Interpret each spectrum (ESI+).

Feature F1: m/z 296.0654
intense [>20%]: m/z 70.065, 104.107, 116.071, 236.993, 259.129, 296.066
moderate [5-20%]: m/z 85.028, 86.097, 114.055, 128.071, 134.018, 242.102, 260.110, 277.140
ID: Losses from the precursor: C3H9N to 236.993. Small ions: 128.071 C6H10NO2+, 116.071 C5H10NO2+, 114.055 C5H8NO2+, 104.107 C5H14NO+, 86.097 C5H12N+, 85.028 C4H5O2+, 70.065 C4H8N+. Commonly read as 104.107 (choline), 86.097 (leucine or isoleucine immonium), 70.065 (proline immonium), though other structures fit. Tentative formulas, best first: C11H16NNaO5P+ (75% of fragment height). It comes off at 17 s.

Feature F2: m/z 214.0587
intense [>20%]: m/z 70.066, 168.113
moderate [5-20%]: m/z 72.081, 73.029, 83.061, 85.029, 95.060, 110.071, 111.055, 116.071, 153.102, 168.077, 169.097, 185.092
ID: Likely formula C6H13N3O3 ([M+K]+, ion C6H13KN3O3+). Some main peaks are unassigned, so the spectrum may be mixed. It comes off at 17 s.

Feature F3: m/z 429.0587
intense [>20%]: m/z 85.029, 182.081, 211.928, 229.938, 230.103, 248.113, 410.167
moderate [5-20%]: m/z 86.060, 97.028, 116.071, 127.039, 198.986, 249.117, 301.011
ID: Small ions: 127.039 C6H7O3+, 116.071 C5H10NO2+, 97.028 C5H5O2+, 86.060 C4H8NO+, 85.029 C4H5O2+. It comes off at 18 s.

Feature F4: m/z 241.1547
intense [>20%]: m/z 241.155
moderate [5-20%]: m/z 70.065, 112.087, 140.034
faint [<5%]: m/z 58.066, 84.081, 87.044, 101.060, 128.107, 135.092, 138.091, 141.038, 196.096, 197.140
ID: Tentative composition C12H21N2O3+. It comes off at 21 s.
Peak assignments: 58.066: C3H8N+; 70.065: C4H8N+; 84.081: C5H10N+; 87.044: C4H7O2+; 101.060: C5H9O2+; 128.107: C7H14NO+; 135.092: C8H11N2+; 138.091: C8H12NO+; 140.034: C6H6NO3+; 241.155: C12H21N2O3+ (precursor)

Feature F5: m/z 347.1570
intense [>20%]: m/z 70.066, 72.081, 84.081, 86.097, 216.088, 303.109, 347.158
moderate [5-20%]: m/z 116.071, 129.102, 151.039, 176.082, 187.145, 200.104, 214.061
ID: Small ions: 129.102 C6H13N2O+, 116.071 C5H10NO2+, 86.097 C5H12N+, 84.081 C5H10N+, 72.081 C4H10N+, 70.066 C4H8N+. Commonly read as 86.097 (leucine or isoleucine immonium), 84.081 (lysine or pipecolate immonium), 70.066 (proline immonium), though other structures fit. It comes off at 25 s.

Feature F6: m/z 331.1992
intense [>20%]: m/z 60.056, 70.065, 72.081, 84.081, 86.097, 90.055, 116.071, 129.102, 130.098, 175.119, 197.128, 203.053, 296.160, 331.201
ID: Small ions: 130.098 C5H12N3O+, 129.102 C6H13N2O+, 116.071 C5H10NO2+, 90.055 C3H8NO2+, 86.097 C5H12N+, 84.081 C5H10N+, 72.081 C4H10N+, 70.065 C4H8N+. Commonly read as 86.097 (leucine or isoleucine immonium), 84.081 (lysine or pipecolate immonium), 70.065 (proline immonium), though other structures fit. It comes off at 33 s.

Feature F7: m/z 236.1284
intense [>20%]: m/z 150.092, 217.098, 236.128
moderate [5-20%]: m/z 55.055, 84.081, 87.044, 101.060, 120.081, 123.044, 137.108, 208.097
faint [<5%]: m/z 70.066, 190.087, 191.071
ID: Tentative composition C13H18NO3+. It comes off at 40 s.
Peak assignments: 55.055: C4H7+; 70.066: C4H8N+; 84.081: C5H10N+; 87.044: C4H7O2+; 101.060: C5H9O2+; 120.081: C8H10N+; 123.044: C7H7O2+; 150.092: C9H12NO+ (C4H6O2 lost); 190.087: C11H12NO2+ (C2H6O lost); 191.071: C11H11O3+ (C2H7N lost); 208.097: C11H14NO3+ (C2H4 lost); 236.128: C13H18NO3+ (precursor)

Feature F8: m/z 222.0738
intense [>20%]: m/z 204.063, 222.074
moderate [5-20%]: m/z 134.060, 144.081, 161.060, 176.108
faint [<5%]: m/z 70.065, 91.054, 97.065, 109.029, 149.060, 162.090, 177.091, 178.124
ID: Likely formula C9H13NO4 ([M+Na]+, ion C9H13NNaO4+). Another ion of the same compound would help confirm this. It comes off at 44 s.
Peak assignments: 109.029: C6H5O2+; 134.060: C8H8NO+ (CH5NaO3 lost); 204.063: C9H11NNaO3+ (H2O lost); 222.074: C9H13NNaO4+ (precursor)

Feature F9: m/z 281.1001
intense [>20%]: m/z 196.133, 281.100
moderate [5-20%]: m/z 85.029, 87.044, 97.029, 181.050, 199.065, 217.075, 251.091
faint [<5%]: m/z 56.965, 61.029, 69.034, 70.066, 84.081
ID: Small ions: 97.029 C5H5O2+, 87.044 C4H7O2+, 85.029 C4H5O2+, 84.081 C5H10N+, 70.066 C4H8N+, 69.034 C4H5O+, 61.029 C2H5O2+. It comes off at 48 s.

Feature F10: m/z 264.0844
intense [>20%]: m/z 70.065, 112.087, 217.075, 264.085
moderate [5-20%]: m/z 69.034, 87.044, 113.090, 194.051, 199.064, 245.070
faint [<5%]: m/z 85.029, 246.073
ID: Small ions: 112.087 C5H10N3+, 87.044 C4H7O2+, 70.065 C4H8N+, 69.034 C4H5O+. Commonly read as 70.065 (proline immonium), though other structures fit. It comes off at 53 s.

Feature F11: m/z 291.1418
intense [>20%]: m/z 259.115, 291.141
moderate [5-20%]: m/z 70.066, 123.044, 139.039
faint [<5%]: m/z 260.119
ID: Tentative composition C11H24NaO7+. Another ion of the same compound would help confirm this. It comes off at 65 s.
Peak assignments: 123.044: C7H7O2+; 139.039: C7H7O3+; 259.115: C10H20NaO6+ (CH4O lost); 291.141: C11H24NaO7+ (precursor)

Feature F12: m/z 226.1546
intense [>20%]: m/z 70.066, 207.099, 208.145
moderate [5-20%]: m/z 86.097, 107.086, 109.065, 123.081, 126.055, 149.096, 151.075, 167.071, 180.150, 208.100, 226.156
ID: Tentative composition C11H20N3O2+. It comes off at 99 s.
Peak assignments: 70.066: C4H8N+; 86.097: C5H12N+; 107.086: C8H11+; 109.065: C7H9O+; 123.081: C8H11O+; 126.055: C6H8NO2+; 149.096: C10H13O+ (CH7N3O lost); 151.075: C9H11O2+ (C2H9N3 lost); 180.150: C10H18N3+ (CH2O2 lost); 208.145: C11H18N3O+ (H2O lost); 226.156: C11H20N3O2+ (precursor)

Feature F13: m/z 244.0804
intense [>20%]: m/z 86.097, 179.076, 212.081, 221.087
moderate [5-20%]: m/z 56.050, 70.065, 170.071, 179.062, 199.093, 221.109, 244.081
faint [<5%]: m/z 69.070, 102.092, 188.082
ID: Small ions: 86.097 C5H12N+, 70.065 C4H8N+, 56.050 C3H6N+. Commonly read as 86.097 (leucine or isoleucine immonium), though other structures fit. It comes off at 105 s.

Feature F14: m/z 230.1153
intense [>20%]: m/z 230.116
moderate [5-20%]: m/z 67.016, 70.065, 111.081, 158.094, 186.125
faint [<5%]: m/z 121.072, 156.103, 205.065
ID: Tentative composition C12H17NNaO2+. It comes off at 113 s.
Peak assignments: 67.016: C2H4NaO+; 70.065: C4H8N+; 111.081: C7H11O+; 156.103: C8H14NO2+ (C4H3Na lost); 158.094: C9H13NNa+ (C3H4O2 lost); 186.125: C11H17NNa+ (CO2 lost); 230.116: C12H17NNaO2+ (precursor)

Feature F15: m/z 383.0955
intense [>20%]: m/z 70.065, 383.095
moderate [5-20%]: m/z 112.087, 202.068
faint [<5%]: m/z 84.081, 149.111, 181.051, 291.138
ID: Small ions: 112.087 C5H10N3+, 84.081 C5H10N+, 70.065 C4H8N+. Commonly read as 70.065 (proline immonium), though other structures fit. Tentative formulas, best first: C14H19N6O3S2+ (100% of fragment height). It comes off at 123 s.

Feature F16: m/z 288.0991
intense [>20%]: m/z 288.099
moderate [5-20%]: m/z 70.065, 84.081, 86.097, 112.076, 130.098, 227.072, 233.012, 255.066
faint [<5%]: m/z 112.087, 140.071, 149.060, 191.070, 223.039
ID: Small ions: 140.071 C7H10NO2+, 130.098 C5H12N3O+, 112.076 C6H10NO+, 86.097 C5H12N+, 84.081 C5H10N+, 70.065 C4H8N+. Commonly read as 86.097 (leucine or isoleucine immonium), 84.081 (lysine or pipecolate immonium), 70.065 (proline immonium), though other structures fit. It comes off at 126 s.

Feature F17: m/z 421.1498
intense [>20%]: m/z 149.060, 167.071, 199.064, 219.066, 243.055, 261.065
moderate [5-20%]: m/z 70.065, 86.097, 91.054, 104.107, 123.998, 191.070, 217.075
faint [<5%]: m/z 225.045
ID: Small ions: 104.107 C5H14NO+, 91.054 C7H7+, 86.097 C5H12N+, 70.065 C4H8N+. Commonly read as 104.107 (choline), though other structures fit. It comes off at 126 s.

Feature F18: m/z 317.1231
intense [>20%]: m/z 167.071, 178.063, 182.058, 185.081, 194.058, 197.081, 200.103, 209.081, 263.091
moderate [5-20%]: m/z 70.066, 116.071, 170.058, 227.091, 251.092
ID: Losses from the precursor: 3 H2O to 263.091, C5H8O4 to 185.081. Small ions: 116.071 C5H10NO2+, 70.066 C4H8N+. Commonly read as 70.066 (proline immonium), though other structures fit. It comes off at 129 s.

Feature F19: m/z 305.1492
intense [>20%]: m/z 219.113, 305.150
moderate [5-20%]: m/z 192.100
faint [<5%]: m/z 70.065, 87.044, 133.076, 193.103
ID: Tentative composition C16H21N2O4+. This spectrum alone may not be enough to confirm it. It comes off at 130 s.
Peak assignments: 70.065: C4H8N+; 87.044: C4H7O2+; 133.076: C8H9N2+; 219.113: C12H15N2O2+ (C4H6O2 lost); 305.150: C16H21N2O4+ (precursor)

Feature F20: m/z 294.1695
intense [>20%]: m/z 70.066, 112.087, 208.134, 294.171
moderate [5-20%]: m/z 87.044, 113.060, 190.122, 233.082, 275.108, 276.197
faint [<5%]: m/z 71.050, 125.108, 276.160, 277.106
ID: Tentative composition C16H24NO4+. It comes off at 137 s.
Peak assignments: 70.066: C4H8N+; 71.050: C4H7O+; 87.044: C4H7O2+; 113.060: C6H9O2+; 190.122: C12H16NO+; 208.134: C12H18NO2+ (C4H6O2 lost); 276.160: C16H22NO3+ (H2O lost); 294.171: C16H24NO4+ (precursor)

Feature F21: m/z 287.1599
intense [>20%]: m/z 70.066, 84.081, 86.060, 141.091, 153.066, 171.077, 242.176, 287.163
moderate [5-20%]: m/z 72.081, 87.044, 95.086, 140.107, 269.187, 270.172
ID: Losses from the precursor: C8H13NO5 to 84.081. Small ions: 171.077 C7H11N2O3+, 153.066 C7H9N2O2+, 141.091 C8H13O2+, 140.107 C8H14NO+, 95.086 C7H11+, 87.044 C4H7O2+, 86.060 C4H8NO+, 84.081 C5H10N+, 72.081 C4H10N+, 70.066 C4H8N+. Commonly read as 84.081 (lysine or pipecolate immonium), 70.066 (proline immonium), though other structures fit. Tentative formulas, best first: C13H23N2O5+ (80% of fragment height). It comes off at 137 s.

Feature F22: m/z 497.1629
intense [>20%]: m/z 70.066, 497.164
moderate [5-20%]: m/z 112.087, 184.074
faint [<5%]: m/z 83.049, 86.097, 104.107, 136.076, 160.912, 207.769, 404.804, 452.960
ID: Small ions: 136.076 C8H10NO+, 112.087 C5H10N3+, 104.107 C5H14NO+, 86.097 C5H12N+, 83.049 C5H7O+, 70.066 C4H8N+. Commonly read as 136.076 (tyrosine immonium), 70.066 (proline immonium), though other structures fit. It comes off at 138 s.

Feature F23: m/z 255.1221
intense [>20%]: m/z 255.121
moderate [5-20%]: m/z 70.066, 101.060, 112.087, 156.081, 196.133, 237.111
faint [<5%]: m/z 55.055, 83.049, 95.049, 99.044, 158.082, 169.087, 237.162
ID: Losses from the precursor: H2O to 237.111. Small ions: 156.081 C11H10N+, 112.087 C5H10N3+, 101.060 C5H9O2+, 99.044 C5H7O2+, 95.049 C6H7O+, 83.049 C5H7O+, 70.066 C4H8N+, 55.055 C4H7+. Commonly read as 70.066 (proline immonium), though other structures fit. It comes off at 146 s.

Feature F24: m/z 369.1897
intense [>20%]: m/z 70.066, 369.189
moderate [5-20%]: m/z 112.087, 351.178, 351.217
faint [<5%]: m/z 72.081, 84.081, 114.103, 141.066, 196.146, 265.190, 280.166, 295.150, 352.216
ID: Small ions: 141.066 C6H9N2O2+, 114.103 C5H12N3+, 112.087 C5H10N3+, 84.081 C5H10N+, 72.081 C4H10N+, 70.066 C4H8N+. Commonly read as 70.066 (proline immonium), though other structures fit. It comes off at 160 s.

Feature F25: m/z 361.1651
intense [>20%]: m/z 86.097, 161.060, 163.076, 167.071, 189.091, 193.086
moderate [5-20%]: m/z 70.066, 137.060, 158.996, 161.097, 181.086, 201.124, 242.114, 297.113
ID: Small ions: 86.097 C5H12N+, 70.066 C4H8N+. Commonly read as 86.097 (leucine or isoleucine immonium), though other structures fit. It comes off at 163 s.

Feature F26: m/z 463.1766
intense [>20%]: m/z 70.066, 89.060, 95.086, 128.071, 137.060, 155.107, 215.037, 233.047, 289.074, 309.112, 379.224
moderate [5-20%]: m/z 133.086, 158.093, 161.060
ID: Small ions: 155.107 C9H15O2+, 137.060 C8H9O2+, 133.086 C6H13O3+, 128.071 C6H10NO2+, 95.086 C7H11+, 89.060 C4H9O2+, 70.066 C4H8N+. Commonly read as 133.086 (polyethylene glycol unit), 89.060 (polyethylene glycol unit), 70.066 (proline immonium), though other structures fit. It comes off at 163 s.

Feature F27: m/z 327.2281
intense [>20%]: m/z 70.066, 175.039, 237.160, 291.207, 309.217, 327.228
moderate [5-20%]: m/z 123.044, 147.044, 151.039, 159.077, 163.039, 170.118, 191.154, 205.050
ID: Tentative composition C17H31N2O4+. Another ion of the same compound would help confirm this. It comes off at 165 s.
Peak assignments: 70.066: C4H8N+; 123.044: C7H7O2+; 147.044: C9H7O2+; 151.039: C8H7O3+; 159.077: C6H11N2O3+; 163.039: C9H7O3+; 170.118: C9H16NO2+; 175.039: C10H7O3+; 191.154: C12H19N2+; 237.160: C13H21N2O2+ (C4H10O2 lost); 291.207: C17H27N2O2+ (2 H2O lost); 309.217: C17H29N2O3+ (H2O lost); 327.228: C17H31N2O4+ (precursor)

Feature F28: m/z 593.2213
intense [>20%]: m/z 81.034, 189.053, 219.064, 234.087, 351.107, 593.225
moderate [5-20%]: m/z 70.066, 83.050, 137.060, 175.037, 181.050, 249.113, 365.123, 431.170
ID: Losses from the precursor: C6H10O5 to 431.170. Small ions: 83.050 C5H7O+, 81.034 C5H5O+, 70.066 C4H8N+. It comes off at 168 s.

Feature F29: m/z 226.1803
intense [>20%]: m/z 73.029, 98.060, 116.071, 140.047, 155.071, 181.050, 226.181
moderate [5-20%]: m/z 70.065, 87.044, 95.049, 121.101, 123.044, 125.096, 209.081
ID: Tentative composition C13H24NO2+. It comes off at 173 s.
Peak assignments: 70.065: C4H8N+; 73.029: C3H5O2+; 87.044: C4H7O2+; 95.049: C6H7O+; 98.060: C5H8NO+; 116.071: C5H10NO2+; 121.101: C9H13+; 123.044: C7H7O2+; 125.096: C8H13O+; 226.181: C13H24NO2+ (precursor)

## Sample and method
Species: Homo sapiens
Acquired on: Q Exactive
Method: C18 RP-UHPLC Q Exactive positive
Swab type: S3
Extract: 50% methanol
Material: feces
Title: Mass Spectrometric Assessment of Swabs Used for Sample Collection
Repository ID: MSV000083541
